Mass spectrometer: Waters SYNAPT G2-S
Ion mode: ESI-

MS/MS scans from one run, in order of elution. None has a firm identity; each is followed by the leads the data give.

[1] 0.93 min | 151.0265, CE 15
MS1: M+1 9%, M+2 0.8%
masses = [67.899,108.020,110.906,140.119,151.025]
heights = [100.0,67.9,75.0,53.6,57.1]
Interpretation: Likely formula C5H4N4O2 ([M-H]-, ion C5H3N4O2-). Much of the strong signal is not assigned to this ion.

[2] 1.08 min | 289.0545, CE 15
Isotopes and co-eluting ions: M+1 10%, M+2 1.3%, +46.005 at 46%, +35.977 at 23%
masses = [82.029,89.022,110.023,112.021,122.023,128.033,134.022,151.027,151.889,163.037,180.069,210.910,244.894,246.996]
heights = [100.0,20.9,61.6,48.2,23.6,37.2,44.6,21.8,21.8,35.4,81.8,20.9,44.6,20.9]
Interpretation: No formula scored well. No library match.

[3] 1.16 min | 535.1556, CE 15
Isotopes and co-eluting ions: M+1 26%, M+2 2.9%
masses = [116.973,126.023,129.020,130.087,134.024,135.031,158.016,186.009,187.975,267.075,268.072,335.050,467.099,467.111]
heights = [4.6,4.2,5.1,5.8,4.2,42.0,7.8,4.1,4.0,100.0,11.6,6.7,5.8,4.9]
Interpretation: Tentative composition C20H23N8O10-. (p = 0.56).
Annotated peaks: 130.087 C6H12NO2-; 134.024 C7H4NO2-; 135.031 C5H3N4O-; 267.075 C11H7N8O-; 268.072 C12H8N6O2-•; 335.050 C10H7N8O6-

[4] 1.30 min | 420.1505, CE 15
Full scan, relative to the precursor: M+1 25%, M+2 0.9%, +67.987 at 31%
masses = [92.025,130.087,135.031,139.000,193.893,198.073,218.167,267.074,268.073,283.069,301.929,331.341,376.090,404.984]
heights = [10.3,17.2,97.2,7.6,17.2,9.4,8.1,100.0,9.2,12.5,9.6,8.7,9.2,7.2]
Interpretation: No formula scored well. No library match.

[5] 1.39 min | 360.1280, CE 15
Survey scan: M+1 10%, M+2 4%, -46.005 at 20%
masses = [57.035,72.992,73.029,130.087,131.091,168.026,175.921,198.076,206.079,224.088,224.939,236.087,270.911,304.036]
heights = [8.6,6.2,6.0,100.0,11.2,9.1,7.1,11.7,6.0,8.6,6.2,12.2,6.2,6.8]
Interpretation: Neutral losses: C6H10O5 to 198.076. No formula scored well. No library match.

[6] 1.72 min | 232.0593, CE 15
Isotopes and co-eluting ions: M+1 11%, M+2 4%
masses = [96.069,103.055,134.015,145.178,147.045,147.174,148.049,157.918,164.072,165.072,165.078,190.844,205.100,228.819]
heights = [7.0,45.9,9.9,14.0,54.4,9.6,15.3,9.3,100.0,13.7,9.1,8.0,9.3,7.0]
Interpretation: Tentative composition C10H11NNaO4-. Another ion of the same compound would help confirm this. (p = 0.54).
Annotated peaks: 103.055 C8H7-; 147.045 C9H7O2- (CH4NNaO2 lost); 164.072 C9H10NO2- (CHNaO2 lost)

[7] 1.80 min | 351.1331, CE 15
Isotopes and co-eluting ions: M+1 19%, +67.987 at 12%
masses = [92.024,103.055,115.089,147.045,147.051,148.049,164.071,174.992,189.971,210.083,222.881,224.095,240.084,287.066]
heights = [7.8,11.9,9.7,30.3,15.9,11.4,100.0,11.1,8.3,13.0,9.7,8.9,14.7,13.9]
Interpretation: No formula scored well. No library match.

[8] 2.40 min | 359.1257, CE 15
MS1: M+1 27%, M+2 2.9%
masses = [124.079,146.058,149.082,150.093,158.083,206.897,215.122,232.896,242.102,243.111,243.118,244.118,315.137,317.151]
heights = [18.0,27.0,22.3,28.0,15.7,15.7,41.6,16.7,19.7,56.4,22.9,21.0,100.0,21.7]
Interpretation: Likely formula C18H20N2O6 ([M-H]-, ion C18H19N2O6-).

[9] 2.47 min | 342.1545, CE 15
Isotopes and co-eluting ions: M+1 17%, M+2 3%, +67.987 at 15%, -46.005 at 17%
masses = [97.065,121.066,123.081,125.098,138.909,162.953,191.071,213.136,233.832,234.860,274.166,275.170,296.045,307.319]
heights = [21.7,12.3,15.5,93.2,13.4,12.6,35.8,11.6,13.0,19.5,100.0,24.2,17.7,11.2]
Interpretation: Tentative composition C14H25NNaO7-. Another ion of the same compound would help confirm this. (p = 0.64).
Annotated peaks: 121.066 C8H9O-; 123.081 C8H11O-; 125.098 C8H13O-; 191.071 C11H11O3-; 274.166 C13H24NO5- (CHNaO2 lost)

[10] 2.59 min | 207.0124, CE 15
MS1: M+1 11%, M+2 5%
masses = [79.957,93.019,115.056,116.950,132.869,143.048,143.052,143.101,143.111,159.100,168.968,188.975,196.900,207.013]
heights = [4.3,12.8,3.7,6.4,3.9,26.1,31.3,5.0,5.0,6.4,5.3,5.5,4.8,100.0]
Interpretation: Likely formula C10H8O3S ([M-H]-, ion C10H7O3S-).

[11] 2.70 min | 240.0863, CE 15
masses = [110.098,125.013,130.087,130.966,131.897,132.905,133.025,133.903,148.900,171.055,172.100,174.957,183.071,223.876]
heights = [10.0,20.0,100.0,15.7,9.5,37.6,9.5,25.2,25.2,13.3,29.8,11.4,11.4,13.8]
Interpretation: Tentative composition C9H15NNaO5-. Another ion of the same compound would help confirm this. Much of the strong signal is not assigned to this ion. The spectrum may be mixed.

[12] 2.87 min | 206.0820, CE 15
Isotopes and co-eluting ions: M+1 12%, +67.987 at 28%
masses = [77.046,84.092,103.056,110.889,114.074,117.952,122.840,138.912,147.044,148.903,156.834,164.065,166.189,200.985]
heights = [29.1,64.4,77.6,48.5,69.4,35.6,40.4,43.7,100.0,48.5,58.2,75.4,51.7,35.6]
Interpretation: Tentative composition C11H12NO3-. This scan alone may not settle the call. Much of the strong signal is not assigned to this ion.

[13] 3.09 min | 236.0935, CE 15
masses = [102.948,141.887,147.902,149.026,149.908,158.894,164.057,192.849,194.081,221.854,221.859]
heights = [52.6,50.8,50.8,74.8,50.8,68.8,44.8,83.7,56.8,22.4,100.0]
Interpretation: Tentative composition C12H14NO4-. Much of the strong signal is not assigned to this ion. The spectrum may be mixed.

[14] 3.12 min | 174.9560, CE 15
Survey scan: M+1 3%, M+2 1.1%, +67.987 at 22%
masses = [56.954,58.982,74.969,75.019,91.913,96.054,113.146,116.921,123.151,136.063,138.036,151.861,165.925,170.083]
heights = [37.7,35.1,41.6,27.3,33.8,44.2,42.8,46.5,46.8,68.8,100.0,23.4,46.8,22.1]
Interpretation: No formula scored well. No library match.

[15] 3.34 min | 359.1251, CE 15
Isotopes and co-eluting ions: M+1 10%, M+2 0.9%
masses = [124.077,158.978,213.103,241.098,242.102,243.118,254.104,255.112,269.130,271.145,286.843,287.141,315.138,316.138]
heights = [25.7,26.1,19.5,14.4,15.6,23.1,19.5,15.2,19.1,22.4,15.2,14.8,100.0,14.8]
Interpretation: No formula scored well. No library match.

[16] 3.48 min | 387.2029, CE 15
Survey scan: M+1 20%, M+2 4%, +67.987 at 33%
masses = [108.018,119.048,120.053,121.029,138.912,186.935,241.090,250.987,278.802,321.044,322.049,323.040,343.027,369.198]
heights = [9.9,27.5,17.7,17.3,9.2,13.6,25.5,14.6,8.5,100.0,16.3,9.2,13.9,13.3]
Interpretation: Ion formula C19H31O8-; adduct and structure open. This scan alone may not settle the call. Much of the strong signal is not assigned to this ion.

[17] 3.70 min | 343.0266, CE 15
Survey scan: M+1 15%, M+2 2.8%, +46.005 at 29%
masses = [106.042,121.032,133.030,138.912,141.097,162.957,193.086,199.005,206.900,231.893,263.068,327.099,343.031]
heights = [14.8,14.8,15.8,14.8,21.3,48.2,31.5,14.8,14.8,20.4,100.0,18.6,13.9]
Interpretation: Ion formula C15H12NaO6S-; adduct and structure open. Another ion of the same compound would help confirm this.

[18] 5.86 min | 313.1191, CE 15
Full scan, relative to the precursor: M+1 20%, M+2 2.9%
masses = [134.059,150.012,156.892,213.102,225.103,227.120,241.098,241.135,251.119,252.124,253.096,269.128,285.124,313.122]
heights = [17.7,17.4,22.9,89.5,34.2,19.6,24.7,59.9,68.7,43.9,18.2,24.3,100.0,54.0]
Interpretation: Neutral losses: CO to 285.124, CO2 to 269.128. No formula scored well. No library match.

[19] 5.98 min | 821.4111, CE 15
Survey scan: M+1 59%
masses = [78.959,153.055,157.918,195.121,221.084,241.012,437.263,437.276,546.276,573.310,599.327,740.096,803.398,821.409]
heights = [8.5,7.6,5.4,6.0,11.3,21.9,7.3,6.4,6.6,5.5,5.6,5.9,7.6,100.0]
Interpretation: Neutral losses: H2O to 803.398. No formula scored well. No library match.

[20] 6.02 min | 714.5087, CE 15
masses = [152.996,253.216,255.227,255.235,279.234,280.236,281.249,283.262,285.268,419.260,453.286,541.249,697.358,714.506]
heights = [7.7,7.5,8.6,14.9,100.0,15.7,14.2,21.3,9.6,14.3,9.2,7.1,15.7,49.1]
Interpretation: Tentatively the lipid PE 34:2 (C39H74NO8P, [M-H]-). This scan alone may not settle the call. (p = 0.63) The spectrum may be mixed.
Annotated peaks: 152.996 C3H6O5P-; 279.234 C18H31O2-; 281.249 C18H33O2-; 714.506 C39H73NO8P- (precursor)

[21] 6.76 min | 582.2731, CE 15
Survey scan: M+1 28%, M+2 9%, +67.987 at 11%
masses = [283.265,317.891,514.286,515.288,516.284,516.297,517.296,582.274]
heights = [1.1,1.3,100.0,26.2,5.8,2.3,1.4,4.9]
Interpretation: Likely formula C26H45NO7S ([M-H+HCOONa]-, ion C27H45NNaO9S-). Another ion of the same compound would help confirm this. (p = 0.80).
Annotated peaks: 514.286 C26H44NO7S- (CHNaO2 lost); 582.274 C27H45NNaO9S- (precursor)

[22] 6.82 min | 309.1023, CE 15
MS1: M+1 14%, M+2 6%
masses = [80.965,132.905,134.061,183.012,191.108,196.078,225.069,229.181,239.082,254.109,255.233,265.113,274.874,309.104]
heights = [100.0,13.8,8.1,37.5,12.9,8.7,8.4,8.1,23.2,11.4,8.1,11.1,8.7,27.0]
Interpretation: Neutral losses: CO2 to 265.113. No formula scored well. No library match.

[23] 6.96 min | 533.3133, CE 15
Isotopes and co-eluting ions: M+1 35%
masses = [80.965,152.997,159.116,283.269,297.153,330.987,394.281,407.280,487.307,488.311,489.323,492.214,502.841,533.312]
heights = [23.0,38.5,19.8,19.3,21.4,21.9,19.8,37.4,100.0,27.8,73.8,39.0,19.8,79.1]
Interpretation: Tentative composition C30H45O8-.

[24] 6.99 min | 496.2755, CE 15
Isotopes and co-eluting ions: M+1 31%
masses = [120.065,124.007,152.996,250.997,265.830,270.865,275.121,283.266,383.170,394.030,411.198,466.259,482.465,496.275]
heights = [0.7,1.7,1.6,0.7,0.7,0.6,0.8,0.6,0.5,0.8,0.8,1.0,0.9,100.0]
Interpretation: Tentative composition C26H42NO6S-. Another ion of the same compound would help confirm this.

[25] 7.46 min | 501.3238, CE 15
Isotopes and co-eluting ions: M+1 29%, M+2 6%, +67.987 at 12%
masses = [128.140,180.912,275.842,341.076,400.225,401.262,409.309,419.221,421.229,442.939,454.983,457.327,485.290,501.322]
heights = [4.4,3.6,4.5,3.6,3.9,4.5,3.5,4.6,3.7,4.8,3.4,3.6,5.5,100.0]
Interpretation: Tentative composition C30H45O6-.

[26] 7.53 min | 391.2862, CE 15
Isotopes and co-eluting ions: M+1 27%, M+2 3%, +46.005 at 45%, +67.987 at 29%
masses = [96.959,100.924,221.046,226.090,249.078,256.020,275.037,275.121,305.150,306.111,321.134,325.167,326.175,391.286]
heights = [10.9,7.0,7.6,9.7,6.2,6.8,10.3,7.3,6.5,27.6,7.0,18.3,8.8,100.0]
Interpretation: Tentative composition C24H39O4-.

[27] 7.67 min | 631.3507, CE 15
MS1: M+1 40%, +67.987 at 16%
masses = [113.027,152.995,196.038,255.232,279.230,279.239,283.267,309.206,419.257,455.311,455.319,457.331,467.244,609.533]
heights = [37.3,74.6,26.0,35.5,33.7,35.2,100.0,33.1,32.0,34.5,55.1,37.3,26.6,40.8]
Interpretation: Tentative composition C35H51O10-. This spectrum alone may not be enough to confirm it.

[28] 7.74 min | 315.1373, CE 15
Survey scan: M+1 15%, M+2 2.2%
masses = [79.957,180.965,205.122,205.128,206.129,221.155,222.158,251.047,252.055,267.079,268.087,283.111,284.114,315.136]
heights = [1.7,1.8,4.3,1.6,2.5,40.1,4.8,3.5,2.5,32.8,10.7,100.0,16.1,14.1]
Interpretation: Neutral losses: CH4O to 283.111. Ranked ion formulas (unconfirmed): C15H24O5P- (54% of fragment height). Top candidate: [M-H]- of C15H25O5P. Under C15H24O5P-: main product ions: 283.111 C14H20O4P-, 267.079 C13H16O4P-, 221.155 C14H21O2-. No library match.

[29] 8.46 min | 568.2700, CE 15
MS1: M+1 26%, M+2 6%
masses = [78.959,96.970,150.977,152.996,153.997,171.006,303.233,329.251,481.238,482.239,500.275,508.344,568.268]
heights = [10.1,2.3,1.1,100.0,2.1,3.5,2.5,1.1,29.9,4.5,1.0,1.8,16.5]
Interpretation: Tentatively the lipid LPS 22:6 (C28H44NO9P, [M-H]-). (p = 0.55).
Annotated peaks: 78.959 O3P-; 152.996 C3H6O5P-; 568.268 C28H43NO9P- (precursor)
